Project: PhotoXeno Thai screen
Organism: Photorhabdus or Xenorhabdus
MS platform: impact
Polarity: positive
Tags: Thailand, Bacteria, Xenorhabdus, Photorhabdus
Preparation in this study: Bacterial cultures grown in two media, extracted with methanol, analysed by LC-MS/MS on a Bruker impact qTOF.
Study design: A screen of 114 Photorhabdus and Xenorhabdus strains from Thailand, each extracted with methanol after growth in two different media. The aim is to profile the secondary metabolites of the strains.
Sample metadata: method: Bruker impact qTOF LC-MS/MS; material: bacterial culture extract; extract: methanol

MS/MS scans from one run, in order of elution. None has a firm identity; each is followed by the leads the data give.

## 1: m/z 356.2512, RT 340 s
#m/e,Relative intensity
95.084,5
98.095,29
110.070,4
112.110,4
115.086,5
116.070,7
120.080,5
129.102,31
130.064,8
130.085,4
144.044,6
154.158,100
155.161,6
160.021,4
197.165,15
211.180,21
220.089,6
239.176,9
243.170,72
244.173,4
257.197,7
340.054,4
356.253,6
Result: C18H34N3O4+; most likely C18H33N3O4 as [M+H]+. No structure assigned. Class: Carboxylic acids and derivatives. This scan alone may not settle the call. (p = 0.74).
Peak formulas, by exact mass: m/z 95.084 C7H11+; m/z 98.095 C6H12N+; m/z 110.070 C5H8N3+; m/z 112.110 C7H14N+; m/z 115.086 C5H11N2O+; m/z 116.070 C5H10NO2+; m/z 120.080 C8H10N+; m/z 130.064 C9H8N+; m/z 130.085 C6H12NO2+; m/z 144.044 C9H6NO+; m/z 154.158 C10H20N+; m/z 197.165 C11H21N2O+; m/z 211.180 C12H23N2O+; m/z 239.176 C13H23N2O2+; m/z 356.253 precursor

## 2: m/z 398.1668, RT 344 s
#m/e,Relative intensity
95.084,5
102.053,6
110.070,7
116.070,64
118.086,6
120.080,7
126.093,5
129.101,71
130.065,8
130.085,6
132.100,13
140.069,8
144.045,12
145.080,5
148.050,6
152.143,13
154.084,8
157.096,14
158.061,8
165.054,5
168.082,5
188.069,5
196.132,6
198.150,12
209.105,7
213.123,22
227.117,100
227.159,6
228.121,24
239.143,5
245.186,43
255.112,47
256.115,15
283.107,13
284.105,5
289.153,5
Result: Small ions: 152.143 C10H18N+, 118.086 C5H12NO2+, 116.070 C5H10NO2+, 102.053 C4H8NO2+. Tentative formulas, best first: C21H24N3O5+ 0.19. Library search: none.

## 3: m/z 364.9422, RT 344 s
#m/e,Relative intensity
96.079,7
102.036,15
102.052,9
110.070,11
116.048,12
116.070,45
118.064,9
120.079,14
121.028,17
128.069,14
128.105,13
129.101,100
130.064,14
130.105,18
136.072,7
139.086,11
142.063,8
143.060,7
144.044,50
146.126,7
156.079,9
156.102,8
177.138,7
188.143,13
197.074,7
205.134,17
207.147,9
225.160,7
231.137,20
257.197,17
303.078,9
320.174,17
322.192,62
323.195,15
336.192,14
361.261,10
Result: Small ions: 146.126 C6H16N3O+, 116.070 C5H10NO2+. No confident formula. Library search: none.

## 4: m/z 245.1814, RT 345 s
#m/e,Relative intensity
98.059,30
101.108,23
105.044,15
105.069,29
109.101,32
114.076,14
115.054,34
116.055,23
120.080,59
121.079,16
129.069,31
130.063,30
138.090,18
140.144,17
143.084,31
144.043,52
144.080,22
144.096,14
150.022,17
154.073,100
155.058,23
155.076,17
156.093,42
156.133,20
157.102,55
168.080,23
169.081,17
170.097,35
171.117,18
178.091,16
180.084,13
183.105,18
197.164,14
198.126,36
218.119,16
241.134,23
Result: Small ions: 140.144 C9H18N+, 101.108 C5H13N2+. No confident formula. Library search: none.

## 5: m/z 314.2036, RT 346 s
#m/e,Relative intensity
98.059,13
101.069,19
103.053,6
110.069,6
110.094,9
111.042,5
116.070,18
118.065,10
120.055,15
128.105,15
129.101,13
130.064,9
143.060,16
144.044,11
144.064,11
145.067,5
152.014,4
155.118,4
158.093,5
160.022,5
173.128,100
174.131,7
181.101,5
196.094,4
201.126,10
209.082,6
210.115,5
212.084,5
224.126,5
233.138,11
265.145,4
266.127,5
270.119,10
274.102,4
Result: Best ion formula, uncertain: C15H28N3O4+. This spectrum alone may not be enough to confirm it. (p = 0.59).
Peak formulas, by exact mass: m/z 98.059 C5H8NO+; m/z 101.069 C4H9N2O+; m/z 103.053 C8H7+; m/z 110.069 C5H8N3+; m/z 110.094 C7H12N+; m/z 116.070 C5H10NO2+; m/z 118.065 C8H8N+; m/z 120.055 C6H6N3+; m/z 128.105 C7H14NO+; m/z 130.064 C9H8N+; m/z 143.060 C9H7N2+; m/z 144.044 C9H6NO+; m/z 144.064 C6H10NO3+; m/z 155.118 C8H15N2O+; m/z 173.128 C8H17N2O2+; m/z 181.101 C14H13+; m/z 196.094 C10H14NO3+; m/z 201.126 C14H17O+; m/z 224.126 C12H18NO3+ (C3H10N2O lost)

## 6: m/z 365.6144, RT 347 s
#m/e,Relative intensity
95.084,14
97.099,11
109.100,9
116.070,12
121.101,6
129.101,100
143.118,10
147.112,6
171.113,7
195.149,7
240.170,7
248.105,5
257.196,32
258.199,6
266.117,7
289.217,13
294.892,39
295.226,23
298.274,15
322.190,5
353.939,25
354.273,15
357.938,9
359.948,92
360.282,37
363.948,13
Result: Small ions: 121.101 C9H13+, 116.070 C5H10NO2+, 97.099 C7H13+. No confident formula. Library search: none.

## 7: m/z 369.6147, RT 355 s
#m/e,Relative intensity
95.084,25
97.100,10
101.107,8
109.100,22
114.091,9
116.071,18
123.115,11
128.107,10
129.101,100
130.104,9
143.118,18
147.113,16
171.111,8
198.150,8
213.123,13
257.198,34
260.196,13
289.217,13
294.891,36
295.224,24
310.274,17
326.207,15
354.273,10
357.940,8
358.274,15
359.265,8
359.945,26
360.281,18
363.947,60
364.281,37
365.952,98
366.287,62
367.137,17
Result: Small ions: 116.071 C5H10NO2+, 101.107 C5H13N2+, 97.100 C7H13+. No confident formula. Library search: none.

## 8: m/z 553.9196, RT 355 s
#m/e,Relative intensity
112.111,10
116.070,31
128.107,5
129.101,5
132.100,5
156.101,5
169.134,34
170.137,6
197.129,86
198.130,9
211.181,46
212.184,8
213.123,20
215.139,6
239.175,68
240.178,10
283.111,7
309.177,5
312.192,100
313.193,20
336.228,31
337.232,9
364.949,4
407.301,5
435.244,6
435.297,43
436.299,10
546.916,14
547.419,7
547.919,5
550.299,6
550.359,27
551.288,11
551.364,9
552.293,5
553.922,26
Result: Small ions: 116.070 C5H10NO2+, 112.111 C7H14N+. No confident formula. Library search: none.

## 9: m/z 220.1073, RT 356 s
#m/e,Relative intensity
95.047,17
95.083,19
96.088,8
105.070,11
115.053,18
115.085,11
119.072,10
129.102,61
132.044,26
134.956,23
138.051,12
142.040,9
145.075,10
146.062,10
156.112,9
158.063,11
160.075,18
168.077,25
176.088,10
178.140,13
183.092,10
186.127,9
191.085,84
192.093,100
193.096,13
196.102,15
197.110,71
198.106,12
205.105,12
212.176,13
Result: Precursor loses C2H5NO2 to 145.075. Small ions: 115.085 C5H11N2O+. No confident formula. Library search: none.

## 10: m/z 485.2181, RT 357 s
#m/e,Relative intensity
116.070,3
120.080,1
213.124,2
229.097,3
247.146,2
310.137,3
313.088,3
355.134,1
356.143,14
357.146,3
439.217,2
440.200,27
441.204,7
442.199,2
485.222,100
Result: Precursor loses CH3NO to 440.200. Small ions: 116.070 C5H10NO2+. No confident formula. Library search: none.

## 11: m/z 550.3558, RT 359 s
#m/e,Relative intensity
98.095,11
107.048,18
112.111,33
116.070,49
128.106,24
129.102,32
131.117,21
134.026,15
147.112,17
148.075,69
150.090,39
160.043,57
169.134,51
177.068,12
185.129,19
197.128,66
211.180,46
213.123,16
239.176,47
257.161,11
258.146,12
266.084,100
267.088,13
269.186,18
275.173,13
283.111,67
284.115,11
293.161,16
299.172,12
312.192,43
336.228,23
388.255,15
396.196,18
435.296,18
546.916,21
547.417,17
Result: C28H48N5O6+; most likely C28H47N5O6 as [M+H]+. No structure assigned. This scan alone may not settle the call. (p = 0.82).
Peak formulas, by exact mass: m/z 98.095 C6H12N+; m/z 107.048 C7H7O+; m/z 112.111 C7H14N+; m/z 116.070 C5H10NO2+; m/z 128.106 C7H14NO+; m/z 131.117 C6H15N2O+; m/z 147.112 C6H15N2O2+; m/z 148.075 C9H10NO+; m/z 150.090 C9H12NO+; m/z 169.134 C9H17N2O+; m/z 177.068 C14H9+; m/z 185.129 C9H17N2O2+; m/z 197.128 C10H17N2O2+; m/z 211.180 C12H23N2O+; m/z 213.123 C10H17N2O3+; m/z 266.084 C10H12N5O4+; m/z 283.111 C21H15O+; m/z 336.228 C18H30N3O3+; m/z 435.296 C23H39N4O4+

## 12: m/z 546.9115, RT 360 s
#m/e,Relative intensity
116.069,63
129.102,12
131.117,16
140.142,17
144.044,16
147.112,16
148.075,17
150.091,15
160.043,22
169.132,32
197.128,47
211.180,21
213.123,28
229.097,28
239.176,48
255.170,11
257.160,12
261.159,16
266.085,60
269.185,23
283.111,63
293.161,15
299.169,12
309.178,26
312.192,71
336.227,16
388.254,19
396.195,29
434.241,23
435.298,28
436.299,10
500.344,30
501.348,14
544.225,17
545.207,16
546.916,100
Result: Small ions: 140.142 C9H18N+, 116.069 C5H10NO2+. No confident formula. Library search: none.

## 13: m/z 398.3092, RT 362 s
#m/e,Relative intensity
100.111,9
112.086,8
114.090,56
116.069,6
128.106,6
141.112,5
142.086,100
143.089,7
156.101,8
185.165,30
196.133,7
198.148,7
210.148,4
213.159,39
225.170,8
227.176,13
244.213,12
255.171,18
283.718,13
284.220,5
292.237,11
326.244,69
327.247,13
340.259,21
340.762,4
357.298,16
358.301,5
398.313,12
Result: Small ions: 116.069 C5H10NO2+, 100.111 C6H14N+. No confident formula. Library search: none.

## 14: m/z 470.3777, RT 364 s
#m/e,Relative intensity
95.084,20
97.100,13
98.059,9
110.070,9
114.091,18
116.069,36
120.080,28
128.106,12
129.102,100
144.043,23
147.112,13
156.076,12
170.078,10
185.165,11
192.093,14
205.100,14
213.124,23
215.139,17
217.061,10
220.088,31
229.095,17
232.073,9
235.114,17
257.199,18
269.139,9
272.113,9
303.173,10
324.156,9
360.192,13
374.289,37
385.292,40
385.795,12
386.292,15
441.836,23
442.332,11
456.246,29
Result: Small ions: 116.069 C5H10NO2+, 97.100 C7H13+. No confident formula. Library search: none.

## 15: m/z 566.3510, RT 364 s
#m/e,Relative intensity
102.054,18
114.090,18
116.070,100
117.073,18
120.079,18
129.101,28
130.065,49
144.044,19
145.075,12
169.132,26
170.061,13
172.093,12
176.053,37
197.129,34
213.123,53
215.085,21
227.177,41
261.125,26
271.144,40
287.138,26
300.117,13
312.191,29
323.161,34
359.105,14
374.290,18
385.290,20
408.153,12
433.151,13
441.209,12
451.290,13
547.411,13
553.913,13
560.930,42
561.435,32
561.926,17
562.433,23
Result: C28H48N5O7+; most likely C28H47N5O7 as [M+H]+. No structure assigned. Class: Polypeptides. This scan alone may not settle the call. (p = 0.88).
Peak formulas, by exact mass: m/z 102.054 C4H8NO2+; m/z 114.090 C6H12NO+; m/z 116.070 C5H10NO2+; m/z 120.079 C8H10N+; m/z 130.065 C9H8N+; m/z 144.044 C9H6NO+; m/z 145.075 C9H9N2+; m/z 169.132 C9H17N2O+; m/z 197.129 C10H17N2O2+; m/z 213.123 C10H17N2O3+; m/z 287.138 C16H19N2O3+; m/z 300.117 C12H18N3O6+; m/z 323.161 C16H23N2O5+; m/z 451.290 C23H39N4O5+
